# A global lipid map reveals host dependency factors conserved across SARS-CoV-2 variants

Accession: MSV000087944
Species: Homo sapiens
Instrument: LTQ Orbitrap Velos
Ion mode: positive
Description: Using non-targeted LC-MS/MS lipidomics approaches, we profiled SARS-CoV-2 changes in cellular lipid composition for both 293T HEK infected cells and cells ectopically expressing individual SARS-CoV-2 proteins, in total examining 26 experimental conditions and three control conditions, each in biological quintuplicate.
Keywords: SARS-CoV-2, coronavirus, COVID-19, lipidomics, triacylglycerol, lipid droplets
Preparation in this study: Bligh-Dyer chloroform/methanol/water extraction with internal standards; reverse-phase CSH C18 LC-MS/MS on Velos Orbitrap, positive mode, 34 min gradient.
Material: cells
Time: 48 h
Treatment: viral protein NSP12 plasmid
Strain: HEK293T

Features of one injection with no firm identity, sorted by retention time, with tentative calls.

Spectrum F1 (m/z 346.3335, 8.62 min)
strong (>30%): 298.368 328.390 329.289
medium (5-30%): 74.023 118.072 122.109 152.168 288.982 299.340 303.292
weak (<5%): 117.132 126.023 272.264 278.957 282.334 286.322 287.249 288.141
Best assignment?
Best ion formula, uncertain: C20H44NO3+. Much of the strong signal is not assigned to this ion.

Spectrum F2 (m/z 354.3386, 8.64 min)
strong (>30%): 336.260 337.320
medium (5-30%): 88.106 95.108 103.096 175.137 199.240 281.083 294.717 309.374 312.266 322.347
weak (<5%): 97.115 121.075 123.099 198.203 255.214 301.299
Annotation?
Best ion formula, uncertain: C22H44NO2+. Much of the strong signal is not assigned to this ion.

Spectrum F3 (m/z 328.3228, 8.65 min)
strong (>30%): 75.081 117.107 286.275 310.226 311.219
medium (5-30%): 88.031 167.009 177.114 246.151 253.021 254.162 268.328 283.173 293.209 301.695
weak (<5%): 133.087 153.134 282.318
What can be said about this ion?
Best ion formula, uncertain: C20H42NO2+. Much of the strong signal is not assigned to this ion.

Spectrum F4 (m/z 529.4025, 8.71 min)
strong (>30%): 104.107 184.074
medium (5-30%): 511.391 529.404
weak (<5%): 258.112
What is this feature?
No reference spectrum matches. Ranked ion formulas (unconfirmed): C32H53N2O4+ 0.93. If right, neutral C32H52N2O4, [M+H]+. Low-mass fragments fit 104.107 C5H14NO+.

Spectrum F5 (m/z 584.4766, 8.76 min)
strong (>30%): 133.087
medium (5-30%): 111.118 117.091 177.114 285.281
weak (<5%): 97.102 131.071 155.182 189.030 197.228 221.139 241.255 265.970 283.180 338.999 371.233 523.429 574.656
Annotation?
[M+NH4]+ of C30H62O9; a weak lead is CCCCCCCCCCCCCCOCCOCCOCCOCCOCCOCCOCCOCCO or something close to it. Likely class: Organooxygen compounds.
Chance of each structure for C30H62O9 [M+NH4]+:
- CCCCCCCCCCCCCCOCCOCCOCCOCCOCCOCCOCCOCCO (0.56)
- none of these (0.44)
Peaks:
- 285.281 = C18H37O2+
- 177.114 = C8H17O4+
- 133.087 = C6H13O3+
- 117.091 = C6H13O2+
- 111.118 = C8H15+

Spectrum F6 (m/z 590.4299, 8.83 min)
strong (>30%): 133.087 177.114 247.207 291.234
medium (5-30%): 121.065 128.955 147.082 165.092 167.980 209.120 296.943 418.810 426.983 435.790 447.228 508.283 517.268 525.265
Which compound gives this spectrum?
[M+NH4]+ of C31H56O9; a weak lead is CCCCCCCCCc1ccc(OCCOCCOCCOCCOCCOCCOCCOCCO)cc1 or something close to it.
Chance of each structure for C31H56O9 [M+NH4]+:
- CCCCCCCCCc1ccc(OCCOCCOCCOCCOCCOCCOCCOCCO)cc1 (0.33)
- CCC(C)CCC(CC)c1ccc(OCCOCCOCCOCCOCCOCCOCCOCCO)cc1 (0.04)
- CCCCCCC(C)(C)c1ccc(OCCOCCOCCOCCOCCOCCOCCOCCO)cc1 (0.04)
- CCCCC(CCCC)c1ccc(OCCOCCOCCOCCOCCOCCOCCOCCO)cc1 (0.03)
- none of these (0.56)
Peaks:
- 291.234 = C19H31O2+
- 247.207 = C17H27O+
- 165.092 = C10H13O2+
- 147.082 = C10H11O+
- 121.065 = C8H9O+

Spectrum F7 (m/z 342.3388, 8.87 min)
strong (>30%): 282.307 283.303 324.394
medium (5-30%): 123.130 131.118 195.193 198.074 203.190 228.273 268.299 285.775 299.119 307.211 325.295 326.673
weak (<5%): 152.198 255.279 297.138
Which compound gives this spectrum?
Best ion formula, uncertain: C21H44NO2+. Much of the strong signal is not assigned to this ion.

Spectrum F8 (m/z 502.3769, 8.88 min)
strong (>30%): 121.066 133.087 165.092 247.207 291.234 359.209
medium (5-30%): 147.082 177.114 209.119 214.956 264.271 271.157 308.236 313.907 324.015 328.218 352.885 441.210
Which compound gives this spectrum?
[M+NH4]+ of C27H48O7; a weak lead is CCCCCCCCCc1ccc(OCCOCCOCCOCCOCCOCCO)cc1 or something close to it. Likely class: Benzene and substituted derivatives.
Chance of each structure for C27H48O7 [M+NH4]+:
- CCCCCCCCCc1ccc(OCCOCCOCCOCCOCCOCCO)cc1 (0.37)
- CCCCCCC(C)(C)c1ccc(OCCOCCOCCOCCOCCOCCO)cc1 (0.29)
- CCC(C)CCC(CC)c1ccc(OCCOCCOCCOCCOCCOCCO)cc1 (0.04)
- none of these (0.30)
Peaks:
- 359.209 = C18H31O7+
- 264.271 = C18H34N+
- 247.207 = C17H27O+
- 209.119 = C12H17O3+
- 165.092 = C10H13O2+
- 147.082 = C10H11O+
- 121.066 = C8H9O+

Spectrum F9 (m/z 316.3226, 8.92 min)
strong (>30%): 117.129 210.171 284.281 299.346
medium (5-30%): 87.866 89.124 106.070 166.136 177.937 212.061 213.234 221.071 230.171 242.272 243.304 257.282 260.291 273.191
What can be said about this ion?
Best ion formula, uncertain: C19H42NO2+. Much of the strong signal is not assigned to this ion.

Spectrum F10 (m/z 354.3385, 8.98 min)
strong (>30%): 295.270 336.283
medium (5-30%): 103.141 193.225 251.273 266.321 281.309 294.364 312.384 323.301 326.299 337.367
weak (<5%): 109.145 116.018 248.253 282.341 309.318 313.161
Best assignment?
Best ion formula, uncertain: C22H44NO2+. Much of the strong signal is not assigned to this ion.

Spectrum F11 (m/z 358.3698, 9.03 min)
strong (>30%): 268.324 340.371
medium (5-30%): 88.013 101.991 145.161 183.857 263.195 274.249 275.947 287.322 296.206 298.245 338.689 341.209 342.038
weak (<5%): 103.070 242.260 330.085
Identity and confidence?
Best ion formula, uncertain: C22H48NO2+.

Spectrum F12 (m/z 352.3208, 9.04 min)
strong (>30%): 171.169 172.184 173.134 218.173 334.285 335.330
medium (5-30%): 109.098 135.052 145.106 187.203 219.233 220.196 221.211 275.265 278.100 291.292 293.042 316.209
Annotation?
Best ion formula, uncertain: C20H43NNaO2+. This ion alone may not settle the call. Much of the strong signal is not assigned to this ion.

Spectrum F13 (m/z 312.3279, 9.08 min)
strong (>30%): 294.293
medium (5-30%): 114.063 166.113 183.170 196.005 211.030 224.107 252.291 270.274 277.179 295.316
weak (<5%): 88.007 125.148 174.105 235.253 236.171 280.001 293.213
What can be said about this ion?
Best ion formula, uncertain: C20H42NO+.

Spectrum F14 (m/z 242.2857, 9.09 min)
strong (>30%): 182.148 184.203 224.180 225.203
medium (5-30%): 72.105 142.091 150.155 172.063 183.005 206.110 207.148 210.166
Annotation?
The ion is C16H36N+. Much of the strong signal is not assigned to this ion.

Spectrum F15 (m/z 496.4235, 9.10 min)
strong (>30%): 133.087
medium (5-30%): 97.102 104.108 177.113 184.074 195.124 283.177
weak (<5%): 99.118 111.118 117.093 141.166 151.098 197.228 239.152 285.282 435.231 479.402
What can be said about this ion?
[M+NH4]+ of C26H54O7; a weak lead is 3,6,9,12,15,18-Hexaoxadotriacontan-1-ol, CCCCCCCCCCCCCCOCCOCCOCCOCCOCCOCCO or something close to it. Likely class: Organooxygen compounds.
Chance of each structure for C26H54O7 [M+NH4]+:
- 3,6,9,12,15,18-Hexaoxadotriacontan-1-ol, CCCCCCCCCCCCCCOCCOCCOCCOCCOCCOCCO (0.41)
- CCCCCCCCCCCCC(C)OCCOCCOCCOCCOCCOCCO (in silico) (0.07)
- none of these (0.52)
Peaks:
- 283.177 = C12H27O7+
- 195.124 = C8H19O5+
- 117.093 = C6H13O2+
- 111.118 = C8H15+
- 99.118 = C7H15+
- 97.102 = C7H13+

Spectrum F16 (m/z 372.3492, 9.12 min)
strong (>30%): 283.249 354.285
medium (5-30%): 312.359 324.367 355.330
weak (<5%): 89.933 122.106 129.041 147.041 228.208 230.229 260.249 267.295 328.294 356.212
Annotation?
The ion is C22H46NO3+. A better scan would help confirm this. Much of the strong signal is not assigned to this ion.

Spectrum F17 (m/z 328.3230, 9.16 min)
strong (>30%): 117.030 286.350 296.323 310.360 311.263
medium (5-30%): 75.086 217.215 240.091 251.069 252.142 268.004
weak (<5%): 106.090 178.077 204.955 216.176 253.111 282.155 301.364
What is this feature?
Best ion formula, uncertain: C20H42NO2+. Much of the strong signal is not assigned to this ion.

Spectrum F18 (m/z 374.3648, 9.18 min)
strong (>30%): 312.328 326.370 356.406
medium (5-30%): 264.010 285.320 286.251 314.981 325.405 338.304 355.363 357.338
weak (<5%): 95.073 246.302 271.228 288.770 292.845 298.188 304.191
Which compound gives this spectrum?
Best ion formula, uncertain: C22H48NO3+. Much of the strong signal is not assigned to this ion.

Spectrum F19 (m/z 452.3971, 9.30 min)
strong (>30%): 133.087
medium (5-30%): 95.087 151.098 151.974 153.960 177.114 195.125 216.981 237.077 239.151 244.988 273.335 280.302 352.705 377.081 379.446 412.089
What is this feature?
C24H54NO6+; most likely C24H50O6 as [M+NH4]+. No structure assigned. Likely class: Organooxygen compounds. A better scan would help confirm this.
Chance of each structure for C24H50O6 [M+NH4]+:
- CCCCCCCCCCCCCCOCCOCCOCCOCCOCCO (0.47)
- none of these (0.53)
Peaks:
- 239.151 = C10H23O6+
- 151.098 = C6H15O4+

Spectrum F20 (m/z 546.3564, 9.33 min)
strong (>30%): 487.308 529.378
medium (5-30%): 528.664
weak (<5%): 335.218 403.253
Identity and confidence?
Best ion formula, uncertain: C26H54NNaO7P+. A better scan would help confirm this. Much of the strong signal is not assigned to this ion.

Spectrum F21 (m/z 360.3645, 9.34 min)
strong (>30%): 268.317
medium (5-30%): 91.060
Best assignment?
Best ion formula, uncertain: C25H46N+. Much of the strong signal is not assigned to this ion.

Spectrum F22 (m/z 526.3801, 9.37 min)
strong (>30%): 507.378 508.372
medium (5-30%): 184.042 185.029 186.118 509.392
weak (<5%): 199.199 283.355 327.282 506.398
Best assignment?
Best ion formula, uncertain: C26H55NO7P+. The selected precursor is its M+2 isotope peak.

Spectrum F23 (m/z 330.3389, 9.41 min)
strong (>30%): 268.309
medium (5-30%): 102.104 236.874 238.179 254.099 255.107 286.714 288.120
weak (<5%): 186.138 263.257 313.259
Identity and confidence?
Best ion formula, uncertain: C20H44NO2+. Much of the strong signal is not assigned to this ion.

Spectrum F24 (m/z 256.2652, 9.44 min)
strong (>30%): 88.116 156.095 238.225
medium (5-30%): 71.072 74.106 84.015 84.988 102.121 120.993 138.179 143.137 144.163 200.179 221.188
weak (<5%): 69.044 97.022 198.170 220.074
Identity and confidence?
Best ion formula, uncertain: C16H34NO+. A better scan would help confirm this. Much of the strong signal is not assigned to this ion.

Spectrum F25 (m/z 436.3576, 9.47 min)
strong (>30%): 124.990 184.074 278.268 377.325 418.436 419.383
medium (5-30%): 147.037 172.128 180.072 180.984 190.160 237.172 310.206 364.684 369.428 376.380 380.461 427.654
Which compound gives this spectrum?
Best ion formula, uncertain: C23H51NO4P+. A better scan would help confirm this. Much of the strong signal is not assigned to this ion.
